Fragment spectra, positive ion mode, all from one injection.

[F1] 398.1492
182.0498 100 C6H8N5S+
266.1078 71
398.1506 38 precursor
116.0707 5 C5H10NO2+
Interpretation: C16H24N5O5S+; most likely C16H23N5O5S as [M+H]+. No structure assigned. Retention 389 s.
Ranked candidates for C16H23N5O5S [M+H]+: 0.40 2-Methylthioribosyl-trans-zeatin, CSc1nc(NCC=C(C)CO)c2ncn(C3OC(CO)C(O)C3O)c2n1; 0.13 CSc1nc(NC=CCCCO)c2ncn(C3OC(CO)C(O)C3O)c2n1; 0.07 C=C(C)CC(O)Nc1nc(SC)nc2c1ncn2C1OC(CO)C(O)C1O; 0.06 CSc1nc(NC(O)C=C(C)C)c2ncn(C3OC(CO)C(O)C3O)c2n1; 0.34 not listed

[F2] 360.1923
70.0649 100 C4H8N+
120.0807 76 C8H10N+
213.1238 64 C10H17N2O3+
245.1288 62 C14H17N2O2+
116.0705 40 C5H10NO2+
217.1338 35 C13H17N2O+
360.1919 35 precursor
86.0967 15 C5H12N+
72.0805 4 C4H10N+
Interpretation: [M+H]+ of C19H25N3O4; probably Phe-Pro-Pro, NC(Cc1ccccc1)C(=O)N1CCCC1C(=O)N1CCCC1C(=O)O or a near isomer. Retention 322 s.
Ranked candidates for C19H25N3O4 [M+H]+: 0.74 Phe-Pro-Pro, NC(Cc1ccccc1)C(=O)N1CCCC1C(=O)N1CCCC1C(=O)O; 0.26 not listed

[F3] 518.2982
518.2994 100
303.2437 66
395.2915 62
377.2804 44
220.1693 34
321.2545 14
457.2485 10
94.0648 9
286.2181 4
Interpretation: Precursor loses C2H8NO4P to 377.2804. Small ions: 94.0648 C6H8N+. Retention 511 s.

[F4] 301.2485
84.0805 100 C5H10N+
301.2487 75 precursor
129.1023 29 C6H13N2O+
85.1006 5 C6H13+
Interpretation: [M+H]+ of C16H32N2O3; a weak lead is Lys-C10:0, CCCCCCCCCC(=O)NC(CCCCN)C(=O)O or something close to it. Retention 498 s.
Ranked candidates for C16H32N2O3 [M+H]+: 0.39 Lys-C10:0, CCCCCCCCCC(=O)NC(CCCCN)C(=O)O; 0.19 C10:0 N-Acyl Lysine, CCCCCCCCCC(=O)NCCCCC(N)C(=O)O; 0.42 not listed

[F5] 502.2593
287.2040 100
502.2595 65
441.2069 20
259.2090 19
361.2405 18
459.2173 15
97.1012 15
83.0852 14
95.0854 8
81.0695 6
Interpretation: Precursor loses C2H8NO4P to 361.2405. Small ions: 97.1012 C7H13+, 95.0854 C7H11+, 83.0852 C6H11+, 81.0695 C6H9+. Candidate ion formulas, none certain: C21H45NO8PS+ 0.14; C23H40N3O7S+ 0.08. Retention 538 s.

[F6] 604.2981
604.2964 100 precursor
169.1338 43 C9H17N2O+
136.0759 40 C8H10NO+
197.1283 35 C10H17N2O2+
70.0648 33 C4H8N+
227.1031 31 C10H15N2O4+
233.1282 28 C13H17N2O2+
261.1234 27 C14H17N2O3+
326.1713 14 C15H24N3O5+
116.0711 14 C5H10NO2+
Interpretation: [M+H]+ of C29H41N5O9; probably beta-casochemotide-1, CC(C)C(NC(=O)C1CCCN1C(=O)C(N)Cc1ccc(O)cc1)C(=O)NC(CCC(=O)O)C(=O)N1CCCC1C(=O)O or a near isomer. Retention 309 s.
Ranked candidates for C29H41N5O9 [M+H]+: 0.75 beta-casochemotide-1, CC(C)C(NC(=O)C1CCCN1C(=O)C(N)Cc1ccc(O)cc1)C(=O)NC(CCC(=O)O)C(=O)N1CCCC1C(=O)O; 0.25 not listed

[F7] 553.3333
326.2083 100
229.1551 82 C11H21N2O3+
70.0652 23 C4H8N+
155.1185 9 C8H15N2O+
120.0817 4 C8H10N+
Interpretation: [M+H]+ of C26H44N6O7; a weak lead is CCC(C)C(NC(=O)C(N)CC(N)=O)C(=O)N1CCCC1C(=O)N1CCCC1C(=O)NC(CC(C)C)C(=O)O or something close to it. This scan alone may not settle the call. Retention 372 s.
Ranked candidates for C26H44N6O7 [M+H]+: 0.28 CCC(C)C(NC(=O)C(N)CC(N)=O)C(=O)N1CCCC1C(=O)N1CCCC1C(=O)NC(CC(C)C)C(=O)O; 0.08 CCC(C)C(NC(=O)C1CCCN1C(=O)C1CCCN1C(=O)C(NC(=O)C(N)CC(N)=O)C(C)CC)C(=O)O (in silico); 0.64 not listed

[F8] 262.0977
262.0977 100 precursor
217.0761 39 C15H9N2+ (CH3NO lost)
219.0917 13 C15H11N2+ (HNCO lost)
235.0860 3 C15H11N2O+ (HCN lost)
120.0807 1
84.0814 1
207.0928 1
Interpretation: Tentatively 10H-indolo[3,2-b]quinoline-11-carboxamide, NC(=O)c1c2ccccc2nc2c1[nH]c1ccccc12 (C16H11N3O, [M+H]+). Retention 343 s.
Ranked candidates for C16H11N3O [M+H]+: 0.64 10H-indolo[3,2-b]quinoline-11-carboxamide, NC(=O)c1c2ccccc2nc2c1[nH]c1ccccc12; 0.36 not listed

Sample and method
Source: Vibrio
Acquired on: impact II
Study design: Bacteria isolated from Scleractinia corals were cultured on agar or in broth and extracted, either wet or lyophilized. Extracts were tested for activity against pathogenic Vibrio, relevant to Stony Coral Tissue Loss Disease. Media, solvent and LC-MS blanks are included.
Preparation in this study: Cultures on agar or in broth extracted with 2:2:1 MeOH:EtOAc:H2O, wet or lyophilized; LC-MS/MS on a Bruker impact II QTOF.
Medium: agar
Extract: Lyophilized
Strain: Of7-H2
Data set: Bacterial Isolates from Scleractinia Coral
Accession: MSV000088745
